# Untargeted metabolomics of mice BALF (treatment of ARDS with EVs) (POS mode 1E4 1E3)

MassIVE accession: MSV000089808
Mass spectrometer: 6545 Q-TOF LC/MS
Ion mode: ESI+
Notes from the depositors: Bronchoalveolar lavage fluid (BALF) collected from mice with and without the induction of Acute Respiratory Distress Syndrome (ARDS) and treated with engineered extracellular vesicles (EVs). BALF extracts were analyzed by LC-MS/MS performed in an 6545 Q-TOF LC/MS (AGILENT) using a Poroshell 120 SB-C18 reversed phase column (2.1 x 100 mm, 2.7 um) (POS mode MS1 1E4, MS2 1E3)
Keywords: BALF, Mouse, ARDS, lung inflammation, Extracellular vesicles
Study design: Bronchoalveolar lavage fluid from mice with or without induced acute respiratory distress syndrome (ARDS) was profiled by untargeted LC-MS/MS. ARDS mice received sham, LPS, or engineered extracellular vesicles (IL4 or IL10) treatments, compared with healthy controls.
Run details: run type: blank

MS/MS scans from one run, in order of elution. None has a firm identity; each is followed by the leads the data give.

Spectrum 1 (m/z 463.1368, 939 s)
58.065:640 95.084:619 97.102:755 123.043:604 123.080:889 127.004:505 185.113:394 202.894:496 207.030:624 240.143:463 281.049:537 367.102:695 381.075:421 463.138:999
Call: Unknown.

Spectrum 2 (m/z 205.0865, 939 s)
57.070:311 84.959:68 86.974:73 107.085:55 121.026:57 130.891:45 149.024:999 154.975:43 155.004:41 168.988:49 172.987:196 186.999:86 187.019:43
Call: Composition C12H13O3+; not identified further. Class: Benzene and substituted derivatives.
Possible structures for C12H14O4 [M+H-H2O]+ (probability): Monobutyl phthalate, CCCCOC(=O)c1ccccc1C(=O)O 30%; something else 70%
Peaks: 57.070: C4H9+; 107.085: C8H11+; 149.024: C8H5O3+

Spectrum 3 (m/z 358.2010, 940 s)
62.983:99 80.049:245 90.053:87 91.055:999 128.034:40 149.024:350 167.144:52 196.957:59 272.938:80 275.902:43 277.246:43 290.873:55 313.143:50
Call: Best ion formula, uncertain: C21H28NO4+.
Peaks: 80.049: C5H6N+; 91.055: C7H7+; 128.034: C5H6NO3+; 149.024: C8H5O3+; 167.144: C11H19O+; 313.143: C19H21O4+

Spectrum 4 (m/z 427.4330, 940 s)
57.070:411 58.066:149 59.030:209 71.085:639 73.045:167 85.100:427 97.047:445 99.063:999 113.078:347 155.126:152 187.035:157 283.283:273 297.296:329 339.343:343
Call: Not annotated.

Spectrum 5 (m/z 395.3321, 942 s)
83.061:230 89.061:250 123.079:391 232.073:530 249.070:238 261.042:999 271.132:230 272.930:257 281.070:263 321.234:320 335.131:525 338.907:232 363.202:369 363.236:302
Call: No annotation.

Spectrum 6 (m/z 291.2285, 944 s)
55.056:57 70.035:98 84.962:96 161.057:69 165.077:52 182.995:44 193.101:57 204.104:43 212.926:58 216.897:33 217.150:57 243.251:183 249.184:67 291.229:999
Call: Composition C17H32NaO2+; not identified further. Another ion of the same compound would help confirm this.

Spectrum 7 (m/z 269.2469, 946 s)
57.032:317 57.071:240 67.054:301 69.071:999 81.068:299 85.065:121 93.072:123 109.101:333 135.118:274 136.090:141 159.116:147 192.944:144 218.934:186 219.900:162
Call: Best ion formula, uncertain: C17H33O2+.
Peaks: 57.032: C3H5O+; 57.071: C4H9+; 67.054: C5H7+; 69.071: C5H9+; 85.065: C5H9O+; 109.101: C8H13+; 135.118: C10H15+

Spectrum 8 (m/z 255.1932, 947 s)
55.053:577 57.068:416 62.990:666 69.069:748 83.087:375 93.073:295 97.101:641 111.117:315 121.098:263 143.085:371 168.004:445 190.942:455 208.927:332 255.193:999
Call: Unassigned.

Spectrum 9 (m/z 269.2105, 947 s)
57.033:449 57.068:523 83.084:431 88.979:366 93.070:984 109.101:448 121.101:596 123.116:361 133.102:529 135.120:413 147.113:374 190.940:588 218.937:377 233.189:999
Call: Best ion formula, uncertain: C16H29O3+. This scan alone may not settle the call.
Peaks: 57.033: C3H5O+; 57.068: C4H9+; 83.084: C6H11+; 93.070: C7H9+; 109.101: C8H13+; 121.101: C9H13+; 123.116: C9H15+; 133.102: C10H13+; 233.189: C16H25O+

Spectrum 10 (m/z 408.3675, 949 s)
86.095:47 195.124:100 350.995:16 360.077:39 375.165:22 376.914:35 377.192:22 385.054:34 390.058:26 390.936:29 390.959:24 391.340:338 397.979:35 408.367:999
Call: Losses from the precursor: NH3 to 391.340.

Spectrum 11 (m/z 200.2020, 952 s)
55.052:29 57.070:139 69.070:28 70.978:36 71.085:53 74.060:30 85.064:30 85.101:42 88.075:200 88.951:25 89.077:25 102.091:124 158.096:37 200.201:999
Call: Likely Dodecanamide, CCCCCCCCCCCC(N)=O or a close isomer (C12H25NO, [M+H]+). Class: Fatty Acyls.
Possible structures for C12H25NO [M+H]+ (probability): Dodecanamide, CCCCCCCCCCCC(N)=O 73%; something else 27%
Peaks: 57.070: C4H9+; 69.070: C5H9+; 71.085: C5H11+; 74.060: C3H8NO+; 85.064: C5H9O+; 85.101: C6H13+; 88.075: C4H10NO+; 102.091: C5H12NO+; 200.201: precursor

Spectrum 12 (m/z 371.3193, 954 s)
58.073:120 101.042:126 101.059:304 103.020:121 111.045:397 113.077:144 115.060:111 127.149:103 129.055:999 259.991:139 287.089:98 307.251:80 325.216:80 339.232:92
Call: Best ion formula, uncertain: C22H43O4+.
Peaks: 101.059: C5H9O2+; 111.045: C6H7O2+; 127.149: C9H19+; 129.055: C6H9O3+

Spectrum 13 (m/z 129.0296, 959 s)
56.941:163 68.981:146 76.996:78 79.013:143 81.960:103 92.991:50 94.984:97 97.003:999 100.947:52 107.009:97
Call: Best ion formula, uncertain: C4H5N2O3+. This scan alone may not settle the call.
Possible structures for C4H4N2O3 [M+H]+ (probability): Barbituric acid, O=C1CC(=O)NC(=O)N1 14%; something else 86%
Peaks: 97.003: C3HN2O2+

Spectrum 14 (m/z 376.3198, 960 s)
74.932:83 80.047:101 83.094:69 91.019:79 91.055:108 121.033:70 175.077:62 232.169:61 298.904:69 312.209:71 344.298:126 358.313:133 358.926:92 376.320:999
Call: Best ion formula, uncertain: C22H43NNaO2+. Another ion of the same compound would help confirm this.

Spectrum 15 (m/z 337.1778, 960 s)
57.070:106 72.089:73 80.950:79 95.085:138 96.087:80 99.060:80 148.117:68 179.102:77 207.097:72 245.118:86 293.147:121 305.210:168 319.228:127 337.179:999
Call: Composition C20H26NaO3+; not identified further. Another ion of the same compound would help confirm this.

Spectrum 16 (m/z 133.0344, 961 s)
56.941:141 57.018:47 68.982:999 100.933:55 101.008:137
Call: Probably not a sample metabolite as such: magnesium adduct ion, MgC3H9O4+.

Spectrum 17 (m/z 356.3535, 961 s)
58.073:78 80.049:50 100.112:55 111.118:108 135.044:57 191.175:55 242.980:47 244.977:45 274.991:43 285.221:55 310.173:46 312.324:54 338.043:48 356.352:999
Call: Best ion formula, uncertain: C22H46NO2+.

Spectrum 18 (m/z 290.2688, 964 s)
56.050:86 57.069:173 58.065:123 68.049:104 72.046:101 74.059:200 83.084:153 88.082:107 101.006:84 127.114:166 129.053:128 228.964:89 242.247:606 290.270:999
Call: Best ion formula, uncertain: C16H36NO3+. This scan alone may not settle the call.
Peaks: 56.050: C3H6N+; 57.069: C4H9+; 58.065: C3H8N+; 68.049: C4H6N+; 72.046: C3H6NO+; 74.059: C3H8NO+; 83.084: C6H11+; 242.247: C15H32NO+; 290.270: precursor

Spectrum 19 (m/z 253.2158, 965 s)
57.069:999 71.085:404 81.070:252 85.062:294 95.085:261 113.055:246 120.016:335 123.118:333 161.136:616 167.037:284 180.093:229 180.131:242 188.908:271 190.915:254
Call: Best ion formula, uncertain: C16H29O2+. Much of the strong signal is not assigned to this ion.

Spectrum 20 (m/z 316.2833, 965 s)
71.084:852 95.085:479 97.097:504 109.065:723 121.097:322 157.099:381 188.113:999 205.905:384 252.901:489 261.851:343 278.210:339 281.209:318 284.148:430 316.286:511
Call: Best ion formula, uncertain: C18H38NO3+. This scan alone may not settle the call. Much of the strong signal is not assigned to this ion.

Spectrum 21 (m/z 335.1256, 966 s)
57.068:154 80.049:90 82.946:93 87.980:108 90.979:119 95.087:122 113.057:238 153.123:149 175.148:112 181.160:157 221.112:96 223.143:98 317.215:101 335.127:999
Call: No confident match or formula.

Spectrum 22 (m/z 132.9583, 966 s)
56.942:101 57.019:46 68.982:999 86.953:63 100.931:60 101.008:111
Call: Likely inorganic or metal-containing ion.

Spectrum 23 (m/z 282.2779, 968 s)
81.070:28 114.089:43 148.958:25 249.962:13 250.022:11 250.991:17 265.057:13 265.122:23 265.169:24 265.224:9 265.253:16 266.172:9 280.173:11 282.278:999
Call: Composition C18H36NO+; not identified further. This scan alone may not settle the call.

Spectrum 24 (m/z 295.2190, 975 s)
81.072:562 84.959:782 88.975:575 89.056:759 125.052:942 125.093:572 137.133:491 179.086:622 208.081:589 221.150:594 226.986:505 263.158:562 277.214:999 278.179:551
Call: Unassigned.

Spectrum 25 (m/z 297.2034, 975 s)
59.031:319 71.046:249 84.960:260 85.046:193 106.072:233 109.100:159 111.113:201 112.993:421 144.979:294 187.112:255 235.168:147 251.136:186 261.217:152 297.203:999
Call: Composition C15H30NaO4+; not identified further. Another ion of the same compound would help confirm this. Much of the strong signal is not assigned to this ion.

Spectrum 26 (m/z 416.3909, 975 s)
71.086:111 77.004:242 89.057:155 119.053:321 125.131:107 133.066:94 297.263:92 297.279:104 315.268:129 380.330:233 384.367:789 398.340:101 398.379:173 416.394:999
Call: Losses from the precursor: H2O to 398.379, CH4O to 384.367.

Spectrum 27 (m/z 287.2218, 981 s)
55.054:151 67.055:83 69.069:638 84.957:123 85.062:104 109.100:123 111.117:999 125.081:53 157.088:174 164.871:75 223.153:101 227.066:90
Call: Likely 2,2,4-Trimethyl-1,3-pentadienol diisobutyrate, CC(C)C(=O)OCC(C)(C)C(OC(=O)C(C)C)C(C)C (C16H30O4, [M+H]+). Class: Carboxylic acids and derivatives.
Possible structures for C16H30O4 [M+H]+ (probability): 2,2,4-Trimethyl-1,3-pentadienol diisobutyrate, CC(C)C(=O)OCC(C)(C)C(OC(=O)C(C)C)C(C)C 86%; something else 14%
Peaks: 55.054: C4H7+; 67.055: C5H7+; 69.069: C5H9+; 109.100: C8H13+; 111.117: C8H15+

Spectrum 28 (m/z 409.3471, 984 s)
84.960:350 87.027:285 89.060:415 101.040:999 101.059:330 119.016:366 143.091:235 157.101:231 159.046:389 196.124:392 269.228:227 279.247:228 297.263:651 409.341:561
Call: Not annotated.

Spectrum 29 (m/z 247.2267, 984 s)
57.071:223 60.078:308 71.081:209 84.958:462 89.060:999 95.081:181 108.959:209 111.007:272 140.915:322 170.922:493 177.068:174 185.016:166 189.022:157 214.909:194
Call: Best ion formula, uncertain: C14H31O3+. Much of the strong signal is not assigned to this ion.
